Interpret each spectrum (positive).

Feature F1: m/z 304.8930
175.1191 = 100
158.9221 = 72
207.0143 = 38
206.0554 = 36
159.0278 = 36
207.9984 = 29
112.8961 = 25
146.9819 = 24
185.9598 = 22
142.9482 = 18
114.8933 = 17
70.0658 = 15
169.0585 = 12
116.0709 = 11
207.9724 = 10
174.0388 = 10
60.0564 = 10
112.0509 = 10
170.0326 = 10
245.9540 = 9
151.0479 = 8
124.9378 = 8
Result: Reads as inorganic or metal-containing ion. A better scan would help confirm this. RT 14 s.

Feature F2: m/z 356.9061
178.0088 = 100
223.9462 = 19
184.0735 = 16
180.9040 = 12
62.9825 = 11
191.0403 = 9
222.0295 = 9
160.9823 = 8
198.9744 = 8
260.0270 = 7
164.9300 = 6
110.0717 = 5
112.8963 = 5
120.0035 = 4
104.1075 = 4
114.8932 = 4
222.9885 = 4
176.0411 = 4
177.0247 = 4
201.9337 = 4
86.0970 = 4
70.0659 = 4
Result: Reads as inorganic or metal-containing ion. A better scan would help confirm this. RT 14 s.

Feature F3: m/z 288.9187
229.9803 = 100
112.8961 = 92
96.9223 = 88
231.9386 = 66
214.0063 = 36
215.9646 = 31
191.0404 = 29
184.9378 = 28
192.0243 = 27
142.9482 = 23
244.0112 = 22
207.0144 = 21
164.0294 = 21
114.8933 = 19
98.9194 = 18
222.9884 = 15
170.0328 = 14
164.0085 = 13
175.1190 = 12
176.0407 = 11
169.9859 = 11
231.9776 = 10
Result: Reads as inorganic or metal-containing ion. A better scan would help confirm this. RT 14 s.

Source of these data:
Organism: Homo sapiens
Instrument: Q Exactive
Study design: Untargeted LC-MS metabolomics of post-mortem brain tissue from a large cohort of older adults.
Sample: material: brain tissue
Data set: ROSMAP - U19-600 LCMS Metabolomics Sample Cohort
